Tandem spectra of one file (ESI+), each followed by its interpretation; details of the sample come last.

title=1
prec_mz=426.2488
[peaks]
391.1766 100
345.1711 60 <C20H25O5+ loss of C2H11NO2>
409.1879 53
373.1655 52
175.1120 42 <C12H15O+>
327.1602 41 <C20H23O4+ loss of C2H13NO3>
363.1820 40
192.1384 39 <C12H18NO+>
193.1224 38 <C12H17O2+>
373.2033 33
426.2550 32
313.1812 32 <C20H25O3+>
394.2244 28
299.1653 27 <C19H23O3+>
313.1446 24 <C19H21O4+>
295.1706 24 <C20H23O2+>
317.1760 23 <C19H25O4+>
285.1497 23
Result: Best ion formula, uncertain: C22H36NO7+. Eluted at 407 s.

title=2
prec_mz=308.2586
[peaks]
308.2588 100 <C19H34NO2+ precursor>
240.1961 76 <C14H26NO2+ loss of C5H8>
104.0707 54 <C4H10NO2+>
170.1177 37 <C9H16NO2+>
116.0707 37 <C5H10NO2+>
172.1333 37 <C9H18NO2+>
238.1805 31 <C14H24NO2+ loss of C5H10>
184.1335 17 <C10H18NO2+>
87.0442 14 <C4H7O2+>
98.0602 13 <C5H8NO+>
244.1418 10
273.1485 9
291.1594 9
102.0550 8 <C4H8NO2+>
290.1450 8
135.0805 8 <C9H11O+>
151.0756 7 <C9H11O2+>
290.1790 7
Result: Best ion formula, uncertain: C19H34NO2+. Eluted at 408 s.

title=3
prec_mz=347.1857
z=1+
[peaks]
347.1862 100 <C20H27O5+ precursor>
329.1763 89
158.1047 61
311.1654 55 <C20H23O3+ loss of 2 H2O>
283.1706 54
157.1013 47 <C12H13+>
201.1275 42 <C14H17O+>
301.1814 35
269.1551 33
287.1657 32
229.1224 31 <C15H17O2+>
199.1120 30 <C14H15O+>
185.1328 30 <C14H17+>
107.0856 29 <C8H11+>
232.1419 28
133.1013 28 <C10H13+>
159.1171 28 <C12H15+>
161.0962 28 <C11H13O+>
Result: The ion is C20H27O5+. Eluted at 413 s.

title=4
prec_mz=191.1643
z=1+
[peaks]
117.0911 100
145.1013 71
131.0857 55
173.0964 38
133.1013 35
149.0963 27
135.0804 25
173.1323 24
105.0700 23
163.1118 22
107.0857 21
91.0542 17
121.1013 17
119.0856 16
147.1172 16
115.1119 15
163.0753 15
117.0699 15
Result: C10H23O3+; most likely C10H22O3 as [M+H]+. No structure assigned. Eluted at 415 s.

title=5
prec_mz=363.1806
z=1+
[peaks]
129.0183 100 <C5H5O4+>
363.1812 50 <C20H27O6+ precursor>
115.0755 36 <C6H11O2+>
345.1711 35 <C20H25O5+ loss of H2O>
185.0816 34 <C9H13O4+>
299.1656 28
327.1602 20 <C20H23O4+ loss of 2 H2O>
346.1717 18
317.1763 17
119.0858 16 <C9H11+>
157.1014 14 <C12H13+>
145.1012 13 <C11H13+>
285.1498 13 <C18H21O3+ loss of C2H6O3>
159.1172 12 <C12H15+>
135.0804 12 <C9H11O+>
133.1011 12 <C10H13+>
257.1548 12 <C17H21O2+>
271.1704 12 <C18H23O2+ loss of C2H4O4>
Result: C20H27O6+; most likely C20H26O6 as [M+H]+. No structure assigned. Eluted at 418 s.

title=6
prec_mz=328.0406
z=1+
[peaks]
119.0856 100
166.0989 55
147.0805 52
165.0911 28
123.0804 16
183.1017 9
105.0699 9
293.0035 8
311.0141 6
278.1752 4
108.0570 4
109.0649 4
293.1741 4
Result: Candidate ion formulas, none certain: C14H15ClNO4S+ 0.37. Small ions: 123.0804 C8H11O+, 119.0856 C9H11+, 105.0699 C8H9+. Eluted at 419 s.

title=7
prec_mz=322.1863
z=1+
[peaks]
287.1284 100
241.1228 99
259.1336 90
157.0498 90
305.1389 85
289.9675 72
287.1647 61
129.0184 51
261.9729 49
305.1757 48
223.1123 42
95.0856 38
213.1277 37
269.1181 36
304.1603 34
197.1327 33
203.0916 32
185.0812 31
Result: The ion is C14H28NO7+. This scan alone may not settle the call. Some main peaks are unassigned, so the spectrum may be mixed. Eluted at 420 s.

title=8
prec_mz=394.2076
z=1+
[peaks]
129.0183 100 <C5H5O4+>
185.0811 52 <C9H13O4+>
87.0442 44 <C4H7O2+>
83.0494 38 <C5H7O+>
101.0598 25 <C5H9O2+>
155.0705 24 <C8H11O3+>
187.0967 20 <C9H15O4+>
173.0812 17 <C8H13O4+>
203.0914 13 <C9H15O5+>
169.0864 12 <C9H13O3+>
217.0347 10
157.0135 10 <C6H5O5+>
105.0548 8 <C4H9O3+>
191.0917 7 <C8H15O5+>
377.1600 7
359.1841 7
217.1068 6 <C10H17O5+>
273.1340 6 <C13H21O6+>
Result: Tentatively CCCCOC(=O)CC(O)(CC(=O)OCC(=O)OC)C(=O)OCCCC or a related isomer (C17H28O9, [M+NH4]+). Likely class: Carboxylic acids and derivatives. Eluted at 421 s.

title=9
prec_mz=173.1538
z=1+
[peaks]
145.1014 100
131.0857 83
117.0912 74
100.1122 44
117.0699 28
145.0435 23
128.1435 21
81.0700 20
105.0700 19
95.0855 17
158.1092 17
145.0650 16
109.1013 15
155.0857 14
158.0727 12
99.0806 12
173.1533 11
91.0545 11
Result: C10H21O2+; most likely C10H20O2 as [M+H]+. No structure assigned. Eluted at 425 s.

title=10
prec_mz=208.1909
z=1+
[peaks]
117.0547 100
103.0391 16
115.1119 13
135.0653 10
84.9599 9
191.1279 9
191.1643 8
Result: C10H26NO3+; most likely C10H22O3 as [M+NH4]+. No structure assigned. Some main peaks are unassigned, so the spectrum may be mixed. Eluted at 425 s.

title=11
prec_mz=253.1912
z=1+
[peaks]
111.0805 100 <C7H11O+>
128.1071 55 <C7H14NO+>
253.1908 22 <C14H25N2O2+ precursor>
96.0808 16 <C6H10N+>
100.1122 13 <C6H14N+>
208.1698 10 <C13H22NO+ loss of CH3NO>
235.1329 4
Result: C14H25N2O2+; most likely C14H24N2O2 as [M+H]+. No structure assigned. Eluted at 427 s.

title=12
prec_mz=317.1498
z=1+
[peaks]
285.1237 100 <C16H17N2O3+ loss of CH4O>
257.1290 79 <C15H17N2O2+ loss of C2H4O2>
243.1138 21 <C14H15N2O2+ loss of C3H6O2>
229.1342 12 <C14H17N2O+ loss of C3H4O3>
299.1643 7
212.1072 6 <C14H14NO+>
271.1698 6
145.1014 5 <C11H13+>
299.2007 5
119.0856 5 <C9H11+>
157.1015 5 <C12H13+>
81.0710 5
109.1014 5 <C8H13+>
129.0184 5 <C5H5O4+>
257.1525 4
161.0964 4 <C11H13O+>
107.0856 4 <C8H11+>
105.0700 4 <C8H9+>
Result: C17H21N2O4+; most likely C17H20N2O4 as [M+H]+. No structure assigned. Eluted at 427 s.

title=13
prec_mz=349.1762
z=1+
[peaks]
285.1236 100 <C16H17N2O3+ loss of C2H8O2>
257.1290 85 <C15H17N2O2+ loss of C3H8O3>
317.1497 44 <C17H21N2O4+ loss of CH4O>
331.1907 13
331.1537 9
243.1132 8 <C14H15N2O2+>
285.1860 7
101.0599 7 <C5H9O2+>
313.1801 7
229.1336 6 <C14H17N2O+>
107.0857 6 <C8H11+>
145.1013 5 <C11H13+>
285.1471 5
135.0806 5 <C9H11O+>
157.1013 5 <C12H13+>
121.1013 5 <C9H13+>
303.1593 5
119.0856 5 <C9H11+>
Result: C18H25N2O5+; most likely C18H24N2O5 as [M+H]+. No structure assigned. Eluted at 429 s.

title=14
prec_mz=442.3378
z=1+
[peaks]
117.0911 100 <C6H13O2+>
175.1331 44 <C9H19O3+>
99.0442 26 <C5H7O2+>
233.1750 14 <C12H25O4+>
425.3109 12 <C21H45O8+ loss of NH3>
89.0599 12 <C4H9O2+ (piece *COC(C)CO)>
115.0755 11 <C6H11O2+>
133.0861 7 <C6H13O3+>
251.1854 6 <C12H27O5+>
99.0805 6 <C6H11O+>
407.1603 5
389.1964 4
407.2170 4
Result: [M+NH4]+ of C21H44O8, probably PPG (7), CC(O)COC(C)COC(C)COC(C)COC(C)COC(C)COC(C)CO. Likely class: Organooxygen compounds. Eluted at 429 s.
Ranked candidates for C21H44O8 [M+NH4]+: PPG (7), CC(O)COC(C)COC(C)COC(C)COC(C)COC(C)COC(C)CO: 0.72; CC(O)COCC(C)OCC(C)OCC(C)OCC(C)OCC(C)OCC(C)O: 0.04; other: 0.24

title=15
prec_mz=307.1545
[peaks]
151.0755 100 <C9H11O2+>
290.1470 57
207.1381 42 <C13H19O2+>
189.1275 27 <C13H17O+>
272.1364 20
226.1310 18
244.1416 15
123.0805 14 <C8H11O+>
289.1796 12
109.0649 9 <C7H9O+>
289.1435 8 <C17H21O4+ loss of H2O>
249.1487 7 <C15H21O3+ loss of C2H2O2>
307.1541 7 <C17H23O5+ precursor>
243.1380 7 <C16H19O2+ loss of CH2O2 + H2O>
93.0700 6 <C7H9+>
119.0856 6 <C9H11+>
271.1328 6 <C17H19O3+ loss of 2 H2O>
231.1381 6 <C15H19O2+ loss of C2H4O3>
Result: C17H23O5+; most likely C17H22O5 as [M+H]+. No structure assigned. Eluted at 432 s.
Ranked candidates for C17H22O5 [M+H]+: Tenulin, CC1CC2OC(=O)C3(C)C2C(OC3(C)O)C2(C)C(=O)C=CC12: 0.07; CC12C(=O)OC3CC4C(=O)CCCC4C4(CCC1(O)OC4)C32: 0.03; other: 0.90

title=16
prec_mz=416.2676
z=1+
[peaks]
89.0599 100 <C4H9O2+>
319.2848 93 <C18H39O4+ loss of H3NO3S>
151.0967 89 <C6H15O4+>
133.0861 33 <C6H13O3+>
85.1014 15 <C6H13+>
381.1953 6
363.1807 6
107.0704 6 <C4H11O3+>
257.2480 4 <C16H33O2+>
Result: Tentatively 2-[2-(2-dodecoxyethoxy)ethoxy]ethyl hydrogen sulfate, CCCCCCCCCCCCOCCOCCOCCOS(=O)(=O)O or a related isomer (C18H38O7S, [M+NH4]+). Likely class: Organic sulfuric acids and derivatives. Eluted at 432 s.
Ranked candidates for C18H38O7S [M+NH4]+: 2-[2-(2-dodecoxyethoxy)ethoxy]ethyl hydrogen sulfate, CCCCCCCCCCCCOCCOCCOCCOS(=O)(=O)O: 0.47; other: 0.53

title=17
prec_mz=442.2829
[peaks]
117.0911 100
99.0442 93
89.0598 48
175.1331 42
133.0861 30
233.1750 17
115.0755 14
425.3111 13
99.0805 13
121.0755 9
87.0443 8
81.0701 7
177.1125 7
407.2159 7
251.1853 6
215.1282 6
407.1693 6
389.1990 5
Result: Small ions: 133.0861 C6H13O3+, 117.0911 C6H13O2+, 115.0755 C6H11O2+, 99.0805 C6H11O+, 99.0442 C5H7O2+, 89.0598 C4H9O2+, 87.0443 C4H7O2+, 81.0701 C6H9+. Often a marker: 133.0861 (polyethylene glycol unit), 89.0598 (polyethylene glycol unit); isomers are possible. Eluted at 433 s.

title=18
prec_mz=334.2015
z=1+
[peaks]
334.2030 100 <C19H28NO4+ precursor>
157.0134 46
316.1925 35
139.0028 23
317.1755 19 <C19H25O4+ loss of NH3>
289.1427 18 <C17H21O4+ loss of C2H7N>
317.1388 17
243.1380 13 <C16H19O2+ loss of C3H9NO2>
299.1648 13 <C19H23O3+ loss of H2O + NH3>
87.0443 12 <C4H7O2+>
316.1581 11
299.1284 11
271.1337 10 <C17H19O3+ loss of C2H9NO>
242.0811 9
93.0700 9 <C7H9+>
119.0857 9 <C9H11+>
107.0856 9 <C8H11+>
121.1015 8 <C9H13+>
Result: C19H28NO4+; most likely C19H24O4 as [M+NH4]+. No structure assigned. Eluted at 434 s.

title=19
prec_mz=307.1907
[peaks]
151.0755 100 <C9H11O2+>
290.1471 71
207.1381 44 <C13H19O2+>
189.1275 26 <C13H17O+>
226.1310 22
307.1917 21 <C18H27O4+ precursor>
244.1416 19
272.1365 19
123.0805 15 <C8H11O+>
289.1805 7 <C18H25O3+ loss of H2O>
109.0649 7 <C7H9O+>
93.0700 6 <C7H9+>
81.0701 5 <C6H9+>
249.1488 5 <C15H21O3+ loss of C3H6O>
208.1204 5
198.1359 5
271.1335 5
105.0699 5 <C8H9+>
Result: The ion is C18H27O4+. This scan alone may not settle the call. Eluted at 437 s.

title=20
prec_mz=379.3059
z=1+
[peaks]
190.1229 100
145.1225 60 <C8H17O2+>
361.1646 47
315.1594 37
95.0857 37 <C7H11+>
133.1013 36 <C10H13+>
362.1641 35
157.1015 35 <C12H13+>
361.2021 35
171.1171 35 <C13H15+>
93.0701 33 <C7H9+>
81.0701 33 <C6H9+>
107.0857 32 <C8H11+>
105.0700 32 <C8H9+>
319.1548 31
145.1016 31 <C11H13+>
135.0805 31 <C9H11O+>
109.0650 30 <C7H9O+>
Result: Best ion formula, uncertain: C20H43O6+. The call may need more than this one scan. Eluted at 437 s.

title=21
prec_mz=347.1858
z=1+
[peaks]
255.1137 100
283.1079 92
347.1868 90 <C20H27O5+ precursor>
329.1766 64
315.1332 34
283.1693 32 <C19H23O2+ loss of CH2O2 + H2O>
135.0807 28 <C9H11O+>
301.1816 27
311.1653 25 <C20H23O3+ loss of 2 H2O>
157.1013 24 <C12H13+>
269.1550 22
107.0857 21 <C8H11+>
287.1658 21
145.1014 21 <C11H13+>
159.1169 19 <C12H15+>
119.0857 19 <C9H11+>
109.1014 19 <C8H13+>
95.0857 18 <C7H11+>
Result: The ion is C20H27O5+. Eluted at 439 s.

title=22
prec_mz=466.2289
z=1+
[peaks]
155.0705 100 <C8H11O3+>
87.0442 67 <C4H7O2+>
259.1179 39 <C12H19O6+>
173.0811 36 <C8H13O4+>
191.0916 20 <C8H15O5+>
277.1286 17 <C12H21O7+>
105.0548 13 <C4H9O3+>
345.1549 9 <C16H25O8+>
241.1069 9 <C12H17O5+>
363.1649 6 <C16H27O9+>
Result: [M+NH4]+ of C20H32O11, probably CC(O)CC(=O)OC(C)CC(=O)OC(C)CC(=O)OC(C)CC(=O)OC(C)CC(=O)O. Likely class: Carboxylic acids and derivatives. Eluted at 441 s.
Ranked candidates for C20H32O11 [M+NH4]+: CC(O)CC(=O)OC(C)CC(=O)OC(C)CC(=O)OC(C)CC(=O)OC(C)CC(=O)O: 0.74; other: 0.26

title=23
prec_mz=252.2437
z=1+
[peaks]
252.2436 100 <C15H30N3+ precursor>
125.1074 16 <C7H13N2+>
207.1858 4 <C13H23N2+ loss of C2H7N>
149.0599 4
220.1335 3
83.0857 3 <C6H11+>
170.1653 2 <C9H20N3+ loss of C6H10>
153.1388 1 <C9H17N2+ loss of C6H13N>
179.0704 1
Result: C15H30N3+; most likely C15H29N3 as [M+H]+. No structure assigned. Eluted at 443 s.
Ranked candidates for C15H29N3 [M+H]+: 2,3-dicyclohexyl-1,1-dimethylguanidine, CN(C)C(=NC1CCCCC1)NC1CCCCC1: 0.46; other: 0.54

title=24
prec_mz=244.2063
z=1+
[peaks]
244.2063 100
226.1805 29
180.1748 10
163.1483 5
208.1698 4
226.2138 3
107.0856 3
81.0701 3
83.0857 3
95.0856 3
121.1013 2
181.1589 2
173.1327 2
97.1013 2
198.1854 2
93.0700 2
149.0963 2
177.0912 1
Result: The ion is C17H26N+. This scan alone may not settle the call. Eluted at 444 s.

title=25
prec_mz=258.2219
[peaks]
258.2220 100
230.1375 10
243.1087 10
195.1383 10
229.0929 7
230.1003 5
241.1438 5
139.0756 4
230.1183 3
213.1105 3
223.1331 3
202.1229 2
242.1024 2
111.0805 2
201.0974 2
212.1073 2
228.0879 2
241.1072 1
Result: No confident match or formula. Eluted at 447 s.

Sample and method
Source given for the study: environmental samples
MS platform: Q Exactive
Preparation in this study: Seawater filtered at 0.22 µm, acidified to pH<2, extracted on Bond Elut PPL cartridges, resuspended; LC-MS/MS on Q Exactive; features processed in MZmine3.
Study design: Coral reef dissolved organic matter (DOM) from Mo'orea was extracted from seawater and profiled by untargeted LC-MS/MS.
Method: Q Exactive LC-MS/MS, PPL extract
Material: seawater DOM (PPL extract)
Setting: coral reef, Mo'orea
Dataset: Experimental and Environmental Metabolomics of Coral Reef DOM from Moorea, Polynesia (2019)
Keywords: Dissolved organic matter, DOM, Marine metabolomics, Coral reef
